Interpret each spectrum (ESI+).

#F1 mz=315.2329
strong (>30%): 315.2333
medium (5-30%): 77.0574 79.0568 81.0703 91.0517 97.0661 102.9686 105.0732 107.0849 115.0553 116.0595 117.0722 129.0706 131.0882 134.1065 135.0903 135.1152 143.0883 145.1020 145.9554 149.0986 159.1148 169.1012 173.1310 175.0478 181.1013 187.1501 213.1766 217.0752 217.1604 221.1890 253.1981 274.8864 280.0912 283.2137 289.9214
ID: Ion formula probably C21H31O2+. Some main peaks are unassigned, so the spectrum may be mixed. Eluted at 8.9 min.

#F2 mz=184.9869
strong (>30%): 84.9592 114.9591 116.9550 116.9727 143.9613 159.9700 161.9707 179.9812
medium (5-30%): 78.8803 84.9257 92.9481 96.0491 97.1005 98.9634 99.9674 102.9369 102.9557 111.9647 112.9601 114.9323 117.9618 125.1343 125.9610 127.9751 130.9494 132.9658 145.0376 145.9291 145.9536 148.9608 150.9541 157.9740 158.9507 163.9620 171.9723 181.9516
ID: Likely inorganic or metal-containing ion. Eluted at 8.9 min.

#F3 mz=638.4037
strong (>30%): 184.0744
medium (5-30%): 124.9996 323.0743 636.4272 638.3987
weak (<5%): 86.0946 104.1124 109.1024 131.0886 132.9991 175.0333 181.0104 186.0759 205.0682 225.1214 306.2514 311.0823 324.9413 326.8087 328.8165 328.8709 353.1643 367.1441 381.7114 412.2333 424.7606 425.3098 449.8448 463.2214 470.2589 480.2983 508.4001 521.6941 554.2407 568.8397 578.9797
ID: Ion formula probably C31H61NO10P+. Eluted at 8.9 min.
Assigned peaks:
- 124.9996 = C2H6O4P+
- 184.0744 = C5H15NO4P+
- 186.0759 = C8H12NO4+
- 638.3987 = C31H61NO10P+ precursor

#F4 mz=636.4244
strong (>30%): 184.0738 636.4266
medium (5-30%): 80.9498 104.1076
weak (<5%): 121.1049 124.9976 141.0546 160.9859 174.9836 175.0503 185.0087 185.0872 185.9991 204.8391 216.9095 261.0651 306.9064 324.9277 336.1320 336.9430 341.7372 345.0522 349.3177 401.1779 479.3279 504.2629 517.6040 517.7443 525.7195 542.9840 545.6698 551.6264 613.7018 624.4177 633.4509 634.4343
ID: Ion formula probably C32H63NO9P+. Likely class: Glycerophospholipids. Eluted at 9.0 min.
Assigned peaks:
- 104.1076 = C5H14NO+
- 141.0546 = C7H9O3+
- 184.0738 = C5H15NO4P+
- 636.4266 = C32H63NO9P+ precursor

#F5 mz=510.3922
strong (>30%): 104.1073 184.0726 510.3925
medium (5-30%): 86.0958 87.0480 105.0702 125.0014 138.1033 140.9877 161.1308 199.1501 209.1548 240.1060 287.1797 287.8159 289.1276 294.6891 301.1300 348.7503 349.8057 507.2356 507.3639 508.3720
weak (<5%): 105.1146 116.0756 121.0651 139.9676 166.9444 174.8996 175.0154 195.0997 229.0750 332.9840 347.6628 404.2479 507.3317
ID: A weak lead: LPC O-18:0, C26H56NO6P, [M+H]+. Eluted at 8.9 min.
Assigned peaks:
- 86.0958 = C5H12N+
- 104.1073 = C5H14NO+
- 105.0702 = C8H9+
- 121.0651 = C8H9O+
- 175.0154 = C6H8O4P+
- 209.1548 = C13H21O2+
- 510.3925 = C26H57NO6P+ precursor

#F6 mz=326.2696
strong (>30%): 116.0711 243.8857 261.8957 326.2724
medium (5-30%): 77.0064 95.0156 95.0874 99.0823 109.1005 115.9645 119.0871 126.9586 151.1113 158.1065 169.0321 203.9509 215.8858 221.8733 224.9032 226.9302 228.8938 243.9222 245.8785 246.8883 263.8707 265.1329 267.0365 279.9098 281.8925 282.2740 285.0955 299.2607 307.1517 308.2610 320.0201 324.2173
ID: Fragments with one fitting formula: 116.0711 C5H10NO2+. Formula: undetermined. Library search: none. Eluted at 9.0 min.

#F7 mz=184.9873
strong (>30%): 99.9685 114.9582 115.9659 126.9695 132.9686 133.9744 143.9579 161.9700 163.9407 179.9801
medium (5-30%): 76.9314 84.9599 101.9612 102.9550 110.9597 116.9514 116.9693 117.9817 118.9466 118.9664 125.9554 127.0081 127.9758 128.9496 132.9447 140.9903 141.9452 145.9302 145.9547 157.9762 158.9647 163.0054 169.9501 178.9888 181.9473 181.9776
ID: Likely inorganic or metal-containing ion. Eluted at 9.0 min.

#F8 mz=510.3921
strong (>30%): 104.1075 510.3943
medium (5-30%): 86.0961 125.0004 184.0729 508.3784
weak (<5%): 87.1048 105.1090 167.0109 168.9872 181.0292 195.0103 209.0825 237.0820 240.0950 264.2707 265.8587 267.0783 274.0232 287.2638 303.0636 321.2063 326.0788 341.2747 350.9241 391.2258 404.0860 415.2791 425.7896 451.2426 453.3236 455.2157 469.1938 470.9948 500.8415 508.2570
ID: Ion C26H57NO6P+, likely [M+H]+ of C26H56NO6P; structure open. Eluted at 8.9 min.
Assigned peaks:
- 86.0961 = C5H12N+
- 104.1075 = C5H14NO+
- 125.0004 = C2H6O4P+
- 184.0729 = C5H15NO4P+
- 510.3943 = C26H57NO6P+ precursor

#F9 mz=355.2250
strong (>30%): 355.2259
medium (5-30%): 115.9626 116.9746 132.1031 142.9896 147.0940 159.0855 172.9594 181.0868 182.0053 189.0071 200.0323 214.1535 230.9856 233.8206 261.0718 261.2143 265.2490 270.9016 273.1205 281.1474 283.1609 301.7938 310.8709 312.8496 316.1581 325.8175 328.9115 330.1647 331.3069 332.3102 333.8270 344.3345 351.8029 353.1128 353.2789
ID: Ion formula probably C21H32NaO3+. This scan alone may not settle the call. Some main peaks are unassigned, so the spectrum may be mixed. Eluted at 8.9 min.

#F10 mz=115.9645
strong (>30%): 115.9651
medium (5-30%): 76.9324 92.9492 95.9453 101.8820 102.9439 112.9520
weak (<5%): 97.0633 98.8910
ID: Likely inorganic or metal-containing ion. Eluted at 8.9 min.

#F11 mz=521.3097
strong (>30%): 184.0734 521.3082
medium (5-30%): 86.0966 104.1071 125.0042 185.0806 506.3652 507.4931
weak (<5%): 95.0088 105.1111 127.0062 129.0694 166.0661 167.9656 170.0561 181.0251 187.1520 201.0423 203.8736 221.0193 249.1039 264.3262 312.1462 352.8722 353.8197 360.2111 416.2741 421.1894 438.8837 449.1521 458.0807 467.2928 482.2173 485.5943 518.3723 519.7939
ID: Fragments with one fitting formula: 170.0561 C6H8N3O3+, 104.1071 C5H14NO+, 86.0966 C5H12N+. Often a marker: 104.1071 (choline); isomers are possible. Formula: undetermined. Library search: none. Eluted at 8.9 min.

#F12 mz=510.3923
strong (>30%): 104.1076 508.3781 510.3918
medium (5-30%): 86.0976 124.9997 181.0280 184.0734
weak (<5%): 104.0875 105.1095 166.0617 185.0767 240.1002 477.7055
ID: The ion is C26H57NO6P+. Eluted at 8.9 min.
Assigned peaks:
- 86.0976 = C5H12N+
- 104.1076 = C5H14NO+
- 124.9997 = C2H6O4P+
- 184.0734 = C5H15NO4P+
- 240.1002 = C8H19NO5P+
- 510.3918 = C26H57NO6P+ precursor

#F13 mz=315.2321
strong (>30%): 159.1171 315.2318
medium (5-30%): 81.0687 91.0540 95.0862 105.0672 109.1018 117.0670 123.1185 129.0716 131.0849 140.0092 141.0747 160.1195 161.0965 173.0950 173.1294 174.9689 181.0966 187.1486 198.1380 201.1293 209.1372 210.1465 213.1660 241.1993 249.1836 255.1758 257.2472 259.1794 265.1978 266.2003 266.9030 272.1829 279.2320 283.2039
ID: Ion formula probably C21H31O2+. Eluted at 8.9 min.

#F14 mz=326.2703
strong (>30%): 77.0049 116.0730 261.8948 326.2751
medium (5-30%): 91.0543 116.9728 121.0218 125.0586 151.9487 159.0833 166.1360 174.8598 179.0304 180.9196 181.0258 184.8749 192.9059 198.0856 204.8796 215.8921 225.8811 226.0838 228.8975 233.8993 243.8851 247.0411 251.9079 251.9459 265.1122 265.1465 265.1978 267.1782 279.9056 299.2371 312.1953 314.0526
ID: Ion formula probably C19H36NO3+. This scan alone may not settle the call. Some main peaks are unassigned, so the spectrum may be mixed. Eluted at 9.0 min.

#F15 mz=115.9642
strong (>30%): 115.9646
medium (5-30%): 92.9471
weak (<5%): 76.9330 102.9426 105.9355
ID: Likely inorganic or metal-containing ion. Eluted at 8.9 min.

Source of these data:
Species: Homo sapiens
Mass spectrometer: maXis 4G
Preparation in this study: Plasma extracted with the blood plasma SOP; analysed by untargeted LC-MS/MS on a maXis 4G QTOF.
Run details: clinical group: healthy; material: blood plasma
Title: Nobel twin study blood plasma
